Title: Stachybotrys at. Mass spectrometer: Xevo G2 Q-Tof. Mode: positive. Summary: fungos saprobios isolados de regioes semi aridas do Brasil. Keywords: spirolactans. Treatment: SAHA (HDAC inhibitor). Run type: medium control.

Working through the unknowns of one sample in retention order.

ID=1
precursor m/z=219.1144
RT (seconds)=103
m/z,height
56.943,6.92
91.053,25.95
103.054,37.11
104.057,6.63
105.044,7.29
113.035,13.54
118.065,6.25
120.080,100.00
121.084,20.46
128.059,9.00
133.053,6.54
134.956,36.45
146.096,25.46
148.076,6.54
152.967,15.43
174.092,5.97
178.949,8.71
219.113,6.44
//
Fragments: 120.080 C8H10N+, 103.054 C8H7+, 91.053 C7H7+. Likely formula C12H14N2O2 ([M+H]+, ion C12H15N2O2+). Estimated probability 0.83.

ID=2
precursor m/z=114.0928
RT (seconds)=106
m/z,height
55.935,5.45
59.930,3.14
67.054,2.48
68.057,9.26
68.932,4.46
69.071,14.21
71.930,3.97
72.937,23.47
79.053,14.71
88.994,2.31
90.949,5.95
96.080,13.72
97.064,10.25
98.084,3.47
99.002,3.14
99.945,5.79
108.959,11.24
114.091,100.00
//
Ion formula C6H12NO+; adduct and structure open.

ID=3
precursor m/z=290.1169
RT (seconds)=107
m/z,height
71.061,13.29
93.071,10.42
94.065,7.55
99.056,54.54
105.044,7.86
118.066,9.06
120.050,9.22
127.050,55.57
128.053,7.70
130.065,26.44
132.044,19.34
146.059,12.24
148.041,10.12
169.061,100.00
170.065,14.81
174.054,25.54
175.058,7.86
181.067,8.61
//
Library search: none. Formula candidates: C14H16N3O4+ (score 0.34, explains 74%). By mass alone: 130.065 C9H8N+, 118.066 C8H8N+, 105.044 C6H5N2+, 99.056 C4H7N2O+, 94.065 C6H8N+, 71.061 C3H7N2+. Commonly read as 130.065 (indole methylene), though other structures fit.

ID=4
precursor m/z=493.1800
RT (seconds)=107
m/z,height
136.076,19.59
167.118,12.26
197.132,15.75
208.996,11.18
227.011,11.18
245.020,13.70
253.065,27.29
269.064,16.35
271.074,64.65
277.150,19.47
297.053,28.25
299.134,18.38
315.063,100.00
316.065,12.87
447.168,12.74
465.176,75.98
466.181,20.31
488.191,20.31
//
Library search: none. Formula: undetermined. Neutral losses: CH2O2 to 447.168. By mass alone: 167.118 C9H15N2O+, 136.076 C8H10NO+. Commonly read as 136.076 (tyrosine immonium), though other structures fit.

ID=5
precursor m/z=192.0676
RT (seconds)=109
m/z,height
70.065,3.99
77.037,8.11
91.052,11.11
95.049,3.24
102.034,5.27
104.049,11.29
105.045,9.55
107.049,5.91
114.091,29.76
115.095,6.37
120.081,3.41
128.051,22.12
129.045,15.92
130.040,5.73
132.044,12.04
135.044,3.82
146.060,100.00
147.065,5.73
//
Peaks explained: 146.060 C9H8NO+, 132.044 C8H6NO+, 107.049 C7H7O+, 104.049 C7H6N+. Likely formula C10H9NO3 ([M+H]+, ion C10H10NO3+). Estimated probability 0.84.

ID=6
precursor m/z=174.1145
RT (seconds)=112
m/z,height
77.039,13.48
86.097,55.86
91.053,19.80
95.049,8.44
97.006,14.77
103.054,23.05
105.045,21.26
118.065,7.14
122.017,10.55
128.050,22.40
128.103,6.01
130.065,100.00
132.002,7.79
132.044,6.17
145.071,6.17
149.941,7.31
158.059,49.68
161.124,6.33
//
Peaks explained: 103.054 C8H7+, 86.097 C5H12N+. Likely formula C8H15NO3 ([M+H]+, ion C8H16NO3+). Much of the strong signal is not assigned to this ion.

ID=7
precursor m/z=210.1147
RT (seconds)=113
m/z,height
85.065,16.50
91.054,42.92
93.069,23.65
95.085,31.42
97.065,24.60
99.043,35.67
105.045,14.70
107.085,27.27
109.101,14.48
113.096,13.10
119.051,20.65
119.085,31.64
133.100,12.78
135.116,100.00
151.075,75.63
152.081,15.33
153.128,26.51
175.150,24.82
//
Main product ions: 151.075 C9H11O2+, 135.116 C10H15+, 119.085 C9H11+, 99.043 C5H7O2+, 95.085 C7H11+, 91.054 C7H7+. Likely formula C11H15NO3 ([M+H]+, ion C11H16NO3+). Estimated probability 0.79.

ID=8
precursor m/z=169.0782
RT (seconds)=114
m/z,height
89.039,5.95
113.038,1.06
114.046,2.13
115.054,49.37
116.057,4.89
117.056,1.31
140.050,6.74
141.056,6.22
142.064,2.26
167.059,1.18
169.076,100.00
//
Assigned ions: 140.050 C10H6N+, 115.054 C9H7+. [M+H]+ of C11H8N2; best candidate, uncertain: Norharman, c1ccc2c(c1)[nH]c1cnccc12. Likely class: Indoles and derivatives. Estimated probability 0.59.
Ranked candidates for C11H8N2 [M+H]+: Norharman, c1ccc2c(c1)[nH]c1cnccc12, p=0.59 | 5-Carboline, c1ccc2c(c1)[nH]c1ccncc12, p=0.05 | other, p=0.36

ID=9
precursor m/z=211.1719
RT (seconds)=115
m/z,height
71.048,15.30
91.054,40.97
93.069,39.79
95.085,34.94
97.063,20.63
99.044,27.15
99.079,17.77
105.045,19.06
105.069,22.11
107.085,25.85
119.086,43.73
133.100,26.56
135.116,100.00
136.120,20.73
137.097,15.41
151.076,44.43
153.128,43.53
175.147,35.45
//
Peaks explained: 153.128 C10H17O+, 135.116 C10H15+. Tentative composition C13H23O2+. Estimated probability 0.89.
Ranked candidates for C13H22O2 [M+H]+: Citral propylene glycol acetal, CC(C)=CCCC(C)=CC1OCC(C)O1, p=0.10 | 6-methyl-2-(2-oxopropyl)-3-propan-2-ylcyclohexan-1-one, CC(=O)CC1C(=O)C(C)CCC1C(C)C, p=0.05 | 3-(2-oxopropyl)-2-pentylcyclopentan-1-one, CCCCCC1C(=O)CCC1CC(C)=O, p=0.03 | other, p=0.82

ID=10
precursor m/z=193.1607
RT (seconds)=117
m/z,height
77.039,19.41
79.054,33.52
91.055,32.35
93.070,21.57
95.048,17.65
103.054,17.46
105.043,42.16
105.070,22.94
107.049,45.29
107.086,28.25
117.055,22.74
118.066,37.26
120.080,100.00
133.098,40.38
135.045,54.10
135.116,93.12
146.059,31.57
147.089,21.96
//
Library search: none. Formula: undetermined. By mass alone: 107.086 C8H11+, 107.049 C7H7O+, 93.070 C7H9+.

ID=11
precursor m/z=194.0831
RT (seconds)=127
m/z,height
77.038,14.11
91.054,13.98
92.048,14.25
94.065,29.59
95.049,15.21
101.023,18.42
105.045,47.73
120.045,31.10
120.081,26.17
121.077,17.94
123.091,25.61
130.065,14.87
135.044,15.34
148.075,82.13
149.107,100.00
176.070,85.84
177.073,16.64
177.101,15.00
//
Assigned ions: 176.070 C10H10NO2+, 148.075 C9H10NO+. Likely formula C10H11NO3 ([M+H]+, ion C10H12NO3+). Estimated probability 0.96.
Ranked candidates for C10H11NO3 [M+H]+: 4-Anilino-4-oxobutanoic acid, O=C(O)CCC(=O)Nc1ccccc1, p=0.39 | other, p=0.61

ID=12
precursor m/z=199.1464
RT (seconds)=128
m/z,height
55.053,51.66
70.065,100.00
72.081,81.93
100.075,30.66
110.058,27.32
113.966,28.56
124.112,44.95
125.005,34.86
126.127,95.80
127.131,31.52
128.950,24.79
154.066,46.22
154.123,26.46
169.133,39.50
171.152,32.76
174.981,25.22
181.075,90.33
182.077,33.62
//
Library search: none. Formula: undetermined. Neutral losses: CH2O to 169.133, CH3NO to 154.123, C2H5NO2 to 124.112. By mass alone: 55.053 C4H7+.

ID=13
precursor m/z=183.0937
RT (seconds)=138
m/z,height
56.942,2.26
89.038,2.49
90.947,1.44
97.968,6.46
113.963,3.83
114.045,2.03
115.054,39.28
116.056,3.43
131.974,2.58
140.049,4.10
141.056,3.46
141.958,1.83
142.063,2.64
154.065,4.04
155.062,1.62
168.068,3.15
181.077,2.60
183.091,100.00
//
[M+H]+ of C12H10N2; a weak lead is Harman, Cc1nccc2c1[nH]c1ccccc12 or something close to it. A better scan would help confirm this. Estimated probability 0.58.
Ranked candidates for C12H10N2 [M+H]+: Harman, Cc1nccc2c1[nH]c1ccccc12, p=0.23 | other, p=0.77

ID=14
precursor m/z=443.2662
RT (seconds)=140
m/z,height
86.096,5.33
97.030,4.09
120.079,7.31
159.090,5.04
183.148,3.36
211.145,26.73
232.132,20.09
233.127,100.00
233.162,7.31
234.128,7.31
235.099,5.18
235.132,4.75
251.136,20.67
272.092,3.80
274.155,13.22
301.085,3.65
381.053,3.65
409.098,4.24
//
Ion formula C22H36N4NaO4+; adduct and structure open. A better scan would help confirm this. Estimated probability 0.94.

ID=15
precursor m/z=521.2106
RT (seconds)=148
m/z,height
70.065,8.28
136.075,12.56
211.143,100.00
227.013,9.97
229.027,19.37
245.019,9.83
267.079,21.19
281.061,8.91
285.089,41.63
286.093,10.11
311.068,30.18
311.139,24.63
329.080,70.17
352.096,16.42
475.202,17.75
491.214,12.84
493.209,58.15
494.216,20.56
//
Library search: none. Formula candidates: C32H29N2O5+ (score 0.18, explains 88%). Neutral losses: CO to 493.209, CH2O2 to 475.202. By mass alone: 70.065 C4H8N+.

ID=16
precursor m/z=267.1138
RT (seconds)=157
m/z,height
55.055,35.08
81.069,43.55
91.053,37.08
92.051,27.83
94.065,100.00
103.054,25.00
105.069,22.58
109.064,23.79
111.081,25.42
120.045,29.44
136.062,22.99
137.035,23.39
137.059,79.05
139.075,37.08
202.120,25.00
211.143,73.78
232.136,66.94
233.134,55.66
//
Fragment formulas: 139.075 C8H11O2+, 137.059 C8H9O2+, 120.045 C7H6NO+, 94.065 C6H8N+, 81.069 C6H9+, 55.055 C4H7+. [M+Na]+ of C14H16N2O2; best candidate, uncertain: Etomidate, CCOC(=O)c1cncn1C(C)c1ccccc1.

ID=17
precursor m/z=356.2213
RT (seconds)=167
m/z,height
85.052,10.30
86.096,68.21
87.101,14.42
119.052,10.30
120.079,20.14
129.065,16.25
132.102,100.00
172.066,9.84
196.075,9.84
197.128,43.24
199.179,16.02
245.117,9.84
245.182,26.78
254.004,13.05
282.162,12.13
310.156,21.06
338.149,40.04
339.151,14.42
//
Tentative composition C17H30N3O5+. Estimated probability 0.83.

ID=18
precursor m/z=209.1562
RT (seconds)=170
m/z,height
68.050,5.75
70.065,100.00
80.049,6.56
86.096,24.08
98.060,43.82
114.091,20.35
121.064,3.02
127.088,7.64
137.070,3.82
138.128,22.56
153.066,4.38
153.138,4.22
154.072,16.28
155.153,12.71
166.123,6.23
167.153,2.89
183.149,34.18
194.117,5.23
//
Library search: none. Formula: undetermined.

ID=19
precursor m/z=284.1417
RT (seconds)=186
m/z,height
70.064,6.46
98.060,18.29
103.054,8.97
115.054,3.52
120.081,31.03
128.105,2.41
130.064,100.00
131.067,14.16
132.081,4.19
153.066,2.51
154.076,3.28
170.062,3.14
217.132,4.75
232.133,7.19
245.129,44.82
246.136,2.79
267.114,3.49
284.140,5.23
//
Peaks explained: 245.129 C14H17N2O2+, 130.064 C9H8N+. Likely cyclo(L-Trp-L-Pro), O=C1NC(Cc2c[nH]c3ccccc23)C(=O)N2CCCC12 or a close isomer (C16H17N3O2, [M+H]+). Estimated probability 0.78.
Ranked candidates for C16H17N3O2 [M+H]+: cyclo(L-Trp-L-Pro), O=C1NC(Cc2c[nH]c3ccccc23)C(=O)N2CCCC12, p=0.78 | CC=C1C(=O)NC(Cc2c[nH]c3ccccc23)C(=O)N1C, p=0.04 | other, p=0.18

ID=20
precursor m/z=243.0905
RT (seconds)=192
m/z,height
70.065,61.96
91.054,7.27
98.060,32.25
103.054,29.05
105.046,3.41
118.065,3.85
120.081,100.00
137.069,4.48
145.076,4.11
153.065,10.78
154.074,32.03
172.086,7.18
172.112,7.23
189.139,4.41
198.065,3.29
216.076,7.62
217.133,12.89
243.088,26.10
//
Likely formula C12H10N4O2 ([M+H]+, ion C12H11N4O2+).

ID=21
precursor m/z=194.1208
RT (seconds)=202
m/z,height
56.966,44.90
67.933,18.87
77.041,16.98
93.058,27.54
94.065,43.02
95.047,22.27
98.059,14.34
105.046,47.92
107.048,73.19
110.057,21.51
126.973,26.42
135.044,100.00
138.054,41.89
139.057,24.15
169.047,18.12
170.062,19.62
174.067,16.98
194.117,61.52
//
Tentative composition C11H16NO2+. This spectrum alone may not be enough to confirm it. Much of the strong signal is not assigned to this ion.

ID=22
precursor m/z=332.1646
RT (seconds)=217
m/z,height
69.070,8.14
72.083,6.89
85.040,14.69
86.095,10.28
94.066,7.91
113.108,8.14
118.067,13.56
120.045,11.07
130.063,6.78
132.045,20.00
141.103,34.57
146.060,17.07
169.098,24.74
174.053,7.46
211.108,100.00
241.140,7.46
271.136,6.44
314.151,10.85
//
Tentative composition C17H22N3O4+. A better scan would help confirm this. Estimated probability 0.66.

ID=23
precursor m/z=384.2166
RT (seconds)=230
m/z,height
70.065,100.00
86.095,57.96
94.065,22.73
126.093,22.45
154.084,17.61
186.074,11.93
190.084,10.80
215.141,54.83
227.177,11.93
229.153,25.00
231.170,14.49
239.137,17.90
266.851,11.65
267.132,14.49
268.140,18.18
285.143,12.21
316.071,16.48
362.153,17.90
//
Main product ions: 86.095 C5H12N+, 70.065 C4H8N+. Tentative composition C18H30N3O6+. Estimated probability 0.57.

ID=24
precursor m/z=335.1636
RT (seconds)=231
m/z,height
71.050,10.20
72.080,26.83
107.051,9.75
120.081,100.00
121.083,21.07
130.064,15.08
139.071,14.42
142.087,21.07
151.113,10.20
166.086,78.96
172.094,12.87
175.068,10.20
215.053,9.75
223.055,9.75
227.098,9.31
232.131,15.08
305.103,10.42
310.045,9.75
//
Main product ions: 166.086 C9H12NO2+, 120.081 C8H10N+. Likely formula C17H22N2O5 ([M+H]+, ion C17H23N2O5+). Likely class: Carboxylic acids and derivatives. Estimated probability 0.83.

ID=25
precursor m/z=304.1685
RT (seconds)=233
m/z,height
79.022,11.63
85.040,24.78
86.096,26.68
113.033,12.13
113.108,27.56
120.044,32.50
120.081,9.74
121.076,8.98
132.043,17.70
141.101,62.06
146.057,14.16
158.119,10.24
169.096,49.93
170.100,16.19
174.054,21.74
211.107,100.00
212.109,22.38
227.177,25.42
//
Likely formula C16H21N3O3 ([M+H]+, ion C16H22N3O3+). Likely class: Carboxylic acids and derivatives. A better scan would help confirm this. Estimated probability 0.91.
Ranked candidates for C16H21N3O3 [M+H]+: CC(C)CC1NC(=O)C(CC(=O)Nc2ccccc2)NC1=O (in silico), p=0.15 | other, p=0.85
